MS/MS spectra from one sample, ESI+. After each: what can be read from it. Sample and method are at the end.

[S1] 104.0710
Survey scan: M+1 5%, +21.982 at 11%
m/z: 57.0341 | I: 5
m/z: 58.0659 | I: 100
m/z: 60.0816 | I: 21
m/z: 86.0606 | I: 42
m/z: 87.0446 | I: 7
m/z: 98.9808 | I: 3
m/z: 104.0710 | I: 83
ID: [M+H]+ of C4H9NO2; a weak lead is 3-aminoisobutanoic acid, CC(CN)C(=O)O or something close to it. Retention time: 6.4 min. Collision energy 35.
Peaks: 57.0341 C3H5O+ loss of CH5NO; 58.0659 C3H8N+ loss of CH2O2; 60.0816 C3H10N+ loss of CO2; 86.0606 C4H8NO+ loss of H2O; 87.0446 C4H7O2+ loss of NH3; 104.0710 precursor
Chance of each structure for C4H9NO2 [M+H]+: 3-aminoisobutanoic acid, CC(CN)C(=O)O (35%); other (65%)

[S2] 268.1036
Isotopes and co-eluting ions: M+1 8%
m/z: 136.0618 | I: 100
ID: Candidate ion formulas, none certain: C9H18NO8+, score 0.66. Neutral losses: C5H8O4 to 136.0618. Retention time: 6.3 min. Collision energy 35.

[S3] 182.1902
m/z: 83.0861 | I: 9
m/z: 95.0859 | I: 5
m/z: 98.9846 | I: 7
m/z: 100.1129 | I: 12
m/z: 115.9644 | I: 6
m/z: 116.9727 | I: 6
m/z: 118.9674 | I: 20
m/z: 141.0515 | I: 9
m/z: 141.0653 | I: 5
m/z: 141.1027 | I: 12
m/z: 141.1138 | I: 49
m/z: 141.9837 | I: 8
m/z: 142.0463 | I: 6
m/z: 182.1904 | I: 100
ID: Tentative composition C12H24N+. The spectrum may be mixed. Retention time: 6.4 min. Collision energy 35.

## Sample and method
This injection: blank injection
Accession: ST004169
